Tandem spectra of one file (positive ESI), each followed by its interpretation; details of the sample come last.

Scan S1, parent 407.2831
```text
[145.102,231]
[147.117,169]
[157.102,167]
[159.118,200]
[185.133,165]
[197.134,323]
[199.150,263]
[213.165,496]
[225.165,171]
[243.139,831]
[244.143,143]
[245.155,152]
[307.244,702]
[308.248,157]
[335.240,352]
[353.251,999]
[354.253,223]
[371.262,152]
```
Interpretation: [M+H]+ of C24H38O5, probably 3-alpha-7-beta-12-keto, CC(CCC(=O)O)C1CCC2C3C(O)CC4CC(O)CCC4(C)C3CC(=O)C12C. Class: Steroids and steroid derivatives. This scan alone may not settle the call. Elutes at 6.6 min.
Candidates for C24H38O5 [M+H]+, with the chance of each: 3-alpha-7-beta-12-keto, CC(CCC(=O)O)C1CCC2C3C(O)CC4CC(O)CCC4(C)C3CC(=O)C12C: 83%; other: 17%

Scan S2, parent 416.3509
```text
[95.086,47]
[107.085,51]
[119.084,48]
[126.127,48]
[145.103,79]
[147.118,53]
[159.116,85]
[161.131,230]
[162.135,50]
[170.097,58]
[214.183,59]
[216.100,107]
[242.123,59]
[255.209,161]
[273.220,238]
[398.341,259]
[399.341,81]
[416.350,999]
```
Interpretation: Peaks explained: 398.341 C27H44NO+, 273.220 C19H29O+, 255.209 C19H27+, 170.097 C12H12N+, 161.131 C12H17+, 159.116 C12H15+. [M+H]+ of C27H45NO2; best candidate, uncertain: Tomatidine, CC1CCC2(NC1)OC1CC3C4CCC5CC(O)CCC5(C)C4CCC3(C)C1C2C. Elutes at 6.8 min.
Candidates for C27H45NO2 [M+H]+, with the chance of each: Tomatidine, CC1CCC2(NC1)OC1CC3C4CCC5CC(O)CCC5(C)C4CCC3(C)C1C2C: 58%; C=C(CN)CCC1OC2CC3C4CCC5CC(O)CCC5(C)C4CCC3(C)C2C1C: 4%; other: 38%

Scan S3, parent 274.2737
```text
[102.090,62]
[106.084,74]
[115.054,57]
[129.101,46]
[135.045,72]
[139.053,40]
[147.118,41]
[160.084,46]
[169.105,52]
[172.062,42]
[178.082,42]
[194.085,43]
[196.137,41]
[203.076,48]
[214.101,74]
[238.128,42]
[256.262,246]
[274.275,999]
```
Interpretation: Assigned ions: 256.262 C16H34NO+, 102.090 C5H12NO+. Best ion formula, uncertain: C16H36NO2+. Elutes at 7.0 min.

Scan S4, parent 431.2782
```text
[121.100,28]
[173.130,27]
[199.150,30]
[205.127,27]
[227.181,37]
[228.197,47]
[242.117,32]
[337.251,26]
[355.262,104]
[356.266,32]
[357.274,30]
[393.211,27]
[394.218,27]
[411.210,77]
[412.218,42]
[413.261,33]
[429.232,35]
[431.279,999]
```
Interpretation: Ion formula C24H40NaO5+; adduct and structure open. This scan alone may not settle the call. Elutes at 7.1 min.

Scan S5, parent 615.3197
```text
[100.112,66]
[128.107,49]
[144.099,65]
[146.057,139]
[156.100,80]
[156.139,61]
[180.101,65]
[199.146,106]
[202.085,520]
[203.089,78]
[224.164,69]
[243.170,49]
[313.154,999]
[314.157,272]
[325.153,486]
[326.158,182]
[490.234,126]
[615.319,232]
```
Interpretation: Fragment formulas: 156.139 C9H18NO+, 100.112 C6H14N+. [M+Na]+ of C33H44N4O6; best candidate, uncertain: Urobilinogen, CCC1=C(C)C(Cc2[nH]c(Cc3[nH]c(CC4NC(=O)C(C)=C4CC)c(C)c3CCC(=O)O)c(CCC(=O)O)c2C)NC1=O. Elutes at 7.4 min.
Candidates for C33H44N4O6 [M+Na]+, with the chance of each: Urobilinogen, CCC1=C(C)C(Cc2[nH]c(Cc3[nH]c(CC4NC(=O)C(C)=C4CC)c(C)c3CCC(=O)O)c(CCC(=O)O)c2C)NC1=O: 53%; CCC1=C(C)C(Cc2[nH]c(Cc3[nH]c(CC4NC(=O)C(CC)=C4C)c(C)c3CCC(=O)O)c(CCC(=O)O)c2C)NC1=O: 16%; other: 31%

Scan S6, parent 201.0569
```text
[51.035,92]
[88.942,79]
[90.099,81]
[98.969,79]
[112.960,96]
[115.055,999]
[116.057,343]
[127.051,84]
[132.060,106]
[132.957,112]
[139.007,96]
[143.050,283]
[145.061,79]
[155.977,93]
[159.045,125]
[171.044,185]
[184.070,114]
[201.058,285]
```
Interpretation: Ion formula C12H9O3+; adduct and structure open. This scan alone may not settle the call. Elutes at 7.6 min.
Candidates, with the chance of each: Piperic Acid, O=C(O)C=CC=Cc1ccc2c(c1)OCO2 as [M+H-H2O]+: 30%; 4-(1,3-benzodioxol-5-ylmethylidene)cyclobut-2-en-1-one, O=C1C=CC1=Cc1ccc2c(c1)OCO2 as [M+H]+: 3%; other: 67%

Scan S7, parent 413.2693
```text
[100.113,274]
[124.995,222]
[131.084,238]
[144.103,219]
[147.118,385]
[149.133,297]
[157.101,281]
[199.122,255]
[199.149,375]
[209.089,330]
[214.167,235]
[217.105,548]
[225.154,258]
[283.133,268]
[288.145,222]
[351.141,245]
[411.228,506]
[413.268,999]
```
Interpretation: Best ion formula, uncertain: C24H38NaO4+. This scan alone may not settle the call. Some main peaks are unassigned, so the spectrum may be mixed. Elutes at 7.8 min.

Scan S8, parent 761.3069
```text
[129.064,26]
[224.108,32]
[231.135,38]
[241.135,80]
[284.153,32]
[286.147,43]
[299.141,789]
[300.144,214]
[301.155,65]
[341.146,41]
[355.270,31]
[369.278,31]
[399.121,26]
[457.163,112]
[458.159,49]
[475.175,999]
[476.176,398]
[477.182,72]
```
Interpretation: Main product ions: 301.155 C17H21N2O3+, 241.135 C15H17N2O+. [M+H]+ of C39H44N4O12; a weak lead is C=CC1=C(C)C(=Cc2[nH]c(Cc3[nH]c(C=C4NC(=O)C(C)=C4C=C)c(C)c3CCC(=O)O)c(CCC(=O)OC3C(O)OC(C(=O)O)C(O)C3O)c2C)NC1=O or something close to it. Elutes at 7.8 min.
Candidates for C39H44N4O12 [M+H]+, with the chance of each: Bilirubin glucuronide, C=CC1=C(C)C(=Cc2[nH]c(Cc3[nH]c(C=C4NC(=O)C(C)=C4C=C)c(C)c3CCC(=O)O)c(CCC(=O)OC3OC(C(=O)O)C(O)C(O)C3O)c2C)NC1=O: 22%; mono(glucosyluronic acid)bilirubin, C=CC1=C(C)C(=Cc2[nH]c(Cc3[nH]c(C=C4NC(=O)C(C)=C4C=C)c(C)c3CCC(=O)OC3OC(C(=O)O)C(O)C(O)C3O)c(CCC(=O)O)c2C)NC1=O: 13%; C=CC1=C(C)C(=Cc2[nH]c(Cc3[nH]c(C=C4NC(=O)C(C)=C4C=C)c(C)c3CCC(=O)O)c(CCC(=O)OC3C(O)OC(C(=O)O)C(O)C3O)c2C)NC1=O: 12%; C=CC1=C(C)C(=Cc2[nH]c(Cc3[nH]c(C=C4NC(=O)C(C)=C4C=C)c(C)c3CCC(=O)OC3C(O)C(O)OC(C(=O)O)C3O)c(CCC(=O)O)c2C)NC1=O: 4%; C=CC1=C(C)C(=Cc2[nH]c(Cc3[nH]c(C=C4NC(=O)C(C)=C4C=C)c(C)c3CCC(=O)O)c(CCC(=O)OC3C(O)C(O)OC(C(=O)O)C3O)c2C)NC1=O: 3%; other: 46%

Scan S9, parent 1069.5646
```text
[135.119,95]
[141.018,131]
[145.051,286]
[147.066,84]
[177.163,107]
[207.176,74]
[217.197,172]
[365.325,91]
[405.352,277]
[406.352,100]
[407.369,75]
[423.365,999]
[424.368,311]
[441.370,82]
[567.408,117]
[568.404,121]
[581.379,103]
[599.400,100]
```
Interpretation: Fragments: 423.365 C30H47O+, 405.352 C30H45+, 145.051 C6H9O4+. [M+H]+ of C54H84O21; a weak lead is Soyasaponin bg, CC1=C(O)C(=O)CC(OC2CC(C)(C)CC3C4=CCC5C6(C)CCC(OC7OC(C(=O)O)C(O)C(O)C7OC7OC(CO)C(O)C(O)C7OC7OC(C)C(O)C(O)C7O)C(C)(CO)C6CCC5(C)C4(C)CCC23C)O1 or something close to it. Elutes at 7.8 min.
Candidates for C54H84O21 [M+H]+, with the chance of each: Soyasaponin bg, CC1=C(O)C(=O)CC(OC2CC(C)(C)CC3C4=CCC5C6(C)CCC(OC7OC(C(=O)O)C(O)C(O)C7OC7OC(CO)C(O)C(O)C7OC7OC(C)C(O)C(O)C7O)C(C)(CO)C6CCC5(C)C4(C)CCC23C)O1: 69%; other: 31%

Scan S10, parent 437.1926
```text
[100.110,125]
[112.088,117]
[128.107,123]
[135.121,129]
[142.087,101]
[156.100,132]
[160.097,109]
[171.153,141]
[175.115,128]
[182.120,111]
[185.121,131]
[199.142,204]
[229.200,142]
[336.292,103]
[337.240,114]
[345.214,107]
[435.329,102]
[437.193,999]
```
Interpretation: Best ion formula, uncertain: C24H30NaO6+. This scan alone may not settle the call. Some main peaks are unassigned, so the spectrum may be mixed. Elutes at 8.0 min.

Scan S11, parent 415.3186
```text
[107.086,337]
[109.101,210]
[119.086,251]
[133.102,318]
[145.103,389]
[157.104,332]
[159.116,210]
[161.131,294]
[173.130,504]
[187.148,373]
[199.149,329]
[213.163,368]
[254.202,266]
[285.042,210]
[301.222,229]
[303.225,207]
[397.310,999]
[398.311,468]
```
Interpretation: Assigned ions: 397.310 C27H41O2+, 213.163 C16H21+, 199.149 C15H19+, 187.148 C14H19+, 145.103 C11H13+, 107.086 C8H11+. Likely trihydroxycholestanoic acid, CC(CCCC(C)C1CCC2C3C(O)CC4CC(O)CCC4(C)C3CC(O)C12C)C(=O)O or a close isomer (C27H46O5, [M+H-2H2O]+). Elutes at 8.5 min.
Candidates for C27H46O5 [M+H-2H2O]+, with the chance of each: trihydroxycholestanoic acid, CC(CCCC(C)C1CCC2C3C(O)CC4CC(O)CCC4(C)C3CC(O)C12C)C(=O)O: 20%; CC(CCCC(C)C1CC(O)C2C3C(O)CC4CC(O)CCC4(C)C3CCC12C)C(=O)O: 6%; CCC1C(O)C2C(CC(O)C3(C)C(C(C)CC(C)C(=O)O)CCC23)C2(C)CCC(O)CC12: 4%; other: 70%

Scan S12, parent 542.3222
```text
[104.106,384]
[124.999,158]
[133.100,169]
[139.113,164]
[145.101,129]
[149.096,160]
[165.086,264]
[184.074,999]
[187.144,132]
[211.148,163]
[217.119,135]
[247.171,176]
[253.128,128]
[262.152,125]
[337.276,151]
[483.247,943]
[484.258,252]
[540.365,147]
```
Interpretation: Best ion formula, uncertain: C26H50NNaO7P+. This scan alone may not settle the call. Elutes at 8.9 min.

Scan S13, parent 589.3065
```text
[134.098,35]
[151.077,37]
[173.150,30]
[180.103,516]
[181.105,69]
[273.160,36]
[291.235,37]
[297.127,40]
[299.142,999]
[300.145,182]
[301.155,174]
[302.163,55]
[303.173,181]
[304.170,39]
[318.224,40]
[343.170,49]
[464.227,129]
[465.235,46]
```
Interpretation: Assigned ions: 464.227 C31H30NO3+, 343.170 C24H23O2+, 301.155 C17H21N2O3+, 180.103 C10H14NO2+. [M+H]+ of C33H40N4O6; a weak lead is C=CC1=C(C)C(Cc2[nH]c(Cc3[nH]c(C=C4NC(=O)C(C)=C4CC)c(C)c3CCC(=O)O)c(CCC(=O)O)c2C)NC1=O or something close to it. Elutes at 9.5 min.

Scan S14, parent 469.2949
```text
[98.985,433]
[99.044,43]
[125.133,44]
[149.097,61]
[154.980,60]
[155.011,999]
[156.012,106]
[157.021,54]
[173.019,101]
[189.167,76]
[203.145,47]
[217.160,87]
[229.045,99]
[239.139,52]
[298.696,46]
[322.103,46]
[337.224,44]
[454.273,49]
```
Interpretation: A weak lead: LPG O-16:1, C22H45O8P, [M+H]+. This scan alone may not settle the call. Elutes at 9.8 min.

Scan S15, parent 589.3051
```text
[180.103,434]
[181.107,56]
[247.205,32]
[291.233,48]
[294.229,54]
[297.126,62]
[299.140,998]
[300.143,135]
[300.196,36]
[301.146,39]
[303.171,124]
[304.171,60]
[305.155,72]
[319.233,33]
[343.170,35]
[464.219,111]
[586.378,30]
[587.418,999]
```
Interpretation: C33H41N4O6+; most likely C33H40N4O6 as [M+H]+. No structure assigned. Class: Tetrapyrroles and derivatives. This scan alone may not settle the call. Elutes at 10.2 min.

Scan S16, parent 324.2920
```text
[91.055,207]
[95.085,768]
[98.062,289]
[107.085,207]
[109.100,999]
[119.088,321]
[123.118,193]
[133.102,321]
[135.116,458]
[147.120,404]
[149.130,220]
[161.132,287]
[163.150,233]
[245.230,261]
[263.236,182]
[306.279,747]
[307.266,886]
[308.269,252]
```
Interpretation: Fragments: 307.266 C20H35O2+, 109.100 C8H13+. A weak lead: NAE 18:2, C20H37NO2, [M+H]+. Elutes at 10.2 min.

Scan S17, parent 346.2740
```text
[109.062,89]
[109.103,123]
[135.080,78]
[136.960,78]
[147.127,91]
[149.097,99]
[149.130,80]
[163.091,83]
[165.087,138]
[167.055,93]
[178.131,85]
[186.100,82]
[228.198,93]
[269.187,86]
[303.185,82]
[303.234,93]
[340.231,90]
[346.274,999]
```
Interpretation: Best ion formula, uncertain: C22H36NO2+. This scan alone may not settle the call. Elutes at 10.2 min.

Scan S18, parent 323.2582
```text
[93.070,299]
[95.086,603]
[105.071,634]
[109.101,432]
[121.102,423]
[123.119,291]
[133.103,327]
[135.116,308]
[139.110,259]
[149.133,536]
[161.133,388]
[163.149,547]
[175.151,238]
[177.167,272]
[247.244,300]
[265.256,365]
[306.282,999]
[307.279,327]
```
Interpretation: Ion formula C20H35O3+; adduct and structure open. This scan alone may not settle the call. Elutes at 10.3 min.

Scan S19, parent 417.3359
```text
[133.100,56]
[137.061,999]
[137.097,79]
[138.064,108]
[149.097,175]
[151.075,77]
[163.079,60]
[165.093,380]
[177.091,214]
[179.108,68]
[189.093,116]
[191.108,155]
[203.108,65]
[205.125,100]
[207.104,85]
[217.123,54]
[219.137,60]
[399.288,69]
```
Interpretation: Assigned ions: 177.091 C11H13O2+, 165.093 C10H13O2+, 137.061 C8H9O2+. Best ion formula, uncertain: C27H45O3+. Elutes at 10.4 min.

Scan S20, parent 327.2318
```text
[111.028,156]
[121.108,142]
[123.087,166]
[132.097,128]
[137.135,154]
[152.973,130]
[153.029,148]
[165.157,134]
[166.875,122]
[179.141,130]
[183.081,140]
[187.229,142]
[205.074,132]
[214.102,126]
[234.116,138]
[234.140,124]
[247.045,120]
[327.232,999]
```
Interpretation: Best ion formula, uncertain: C20H32NaO2+. This scan alone may not settle the call. Some main peaks are unassigned, so the spectrum may be mixed. Elutes at 10.5 min.

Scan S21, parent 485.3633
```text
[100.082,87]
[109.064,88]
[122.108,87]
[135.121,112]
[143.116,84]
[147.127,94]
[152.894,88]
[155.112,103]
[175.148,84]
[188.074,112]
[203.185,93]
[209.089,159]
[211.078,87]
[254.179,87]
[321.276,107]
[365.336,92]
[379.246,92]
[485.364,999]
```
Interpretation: Best ion formula, uncertain: C31H49O4+. This scan alone may not settle the call. Elutes at 10.5 min.

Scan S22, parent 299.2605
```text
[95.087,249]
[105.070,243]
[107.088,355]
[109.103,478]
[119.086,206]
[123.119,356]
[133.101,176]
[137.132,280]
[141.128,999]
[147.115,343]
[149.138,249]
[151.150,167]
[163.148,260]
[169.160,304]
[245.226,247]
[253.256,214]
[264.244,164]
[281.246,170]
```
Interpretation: Best ion formula, uncertain: C18H35O3+. This scan alone may not settle the call. Elutes at 10.6 min.
Candidates for C18H34O3 [M+H]+, with the chance of each: 10-Oxooctadecanoic acid, CCCCCCCCC(=O)CCCCCCCCC(=O)O: 38%; other: 62%

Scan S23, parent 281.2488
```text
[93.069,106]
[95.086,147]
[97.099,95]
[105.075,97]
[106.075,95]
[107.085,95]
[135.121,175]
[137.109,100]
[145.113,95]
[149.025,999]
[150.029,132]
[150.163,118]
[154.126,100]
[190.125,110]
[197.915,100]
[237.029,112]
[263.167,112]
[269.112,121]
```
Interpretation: Best ion formula, uncertain: C18H33O2+. This scan alone may not settle the call. Some main peaks are unassigned, so the spectrum may be mixed. Elutes at 10.6 min.

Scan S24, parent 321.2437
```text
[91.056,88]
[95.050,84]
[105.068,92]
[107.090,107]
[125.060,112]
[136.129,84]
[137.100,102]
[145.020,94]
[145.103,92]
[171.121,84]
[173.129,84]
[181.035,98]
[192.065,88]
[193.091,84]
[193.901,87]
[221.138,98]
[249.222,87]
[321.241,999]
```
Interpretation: Fragment formulas: 145.103 C11H13+, 125.060 C7H9O2+, 105.068 C8H9+, 91.056 C7H7+. Best ion formula, uncertain: C20H33O3+. Elutes at 10.6 min.

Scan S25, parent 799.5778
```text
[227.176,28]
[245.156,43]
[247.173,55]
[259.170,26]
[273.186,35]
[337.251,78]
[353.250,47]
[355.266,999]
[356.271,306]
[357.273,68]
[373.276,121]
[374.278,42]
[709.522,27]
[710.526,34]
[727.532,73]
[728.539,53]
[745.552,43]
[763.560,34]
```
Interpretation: Fragment formulas: 373.276 C24H37O3+, 355.266 C24H35O2+. [M+H]+ of C48H78O9; a weak lead is CC(CCC(=O)OC1CCC2(C)C(C1)CC(O)C1C2CC(O)C2(C)C(C(C)CCC(=O)O)CCC12)C1CCC2C3C(O)CC4CC(O)CCC4(C)C3CC(O)C12C or something close to it. Elutes at 10.7 min.
Candidates for C48H78O9 [M+H]+, with the chance of each: CC(CCC(=O)OC1CCC2(C)C(C1)CC(O)C1C2CC(O)C2(C)C(C(C)CCC(=O)O)CCC12)C1CCC2C3C(O)CC4CC(O)CCC4(C)C3CC(O)C12C: 21%; CC(CCC(=O)OC(=O)CCC(C)C1CCC2C3C(O)CC4CC(O)CCC4(C)C3CC(O)C12C)C1CCC2C3C(O)CC4CC(O)CCC4(C)C3CC(O)C12C: 21%; other: 58%

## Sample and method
Organisms in the study include: Homo sapiens, Rattus norvegicus
Acquired on: maXis
Preparation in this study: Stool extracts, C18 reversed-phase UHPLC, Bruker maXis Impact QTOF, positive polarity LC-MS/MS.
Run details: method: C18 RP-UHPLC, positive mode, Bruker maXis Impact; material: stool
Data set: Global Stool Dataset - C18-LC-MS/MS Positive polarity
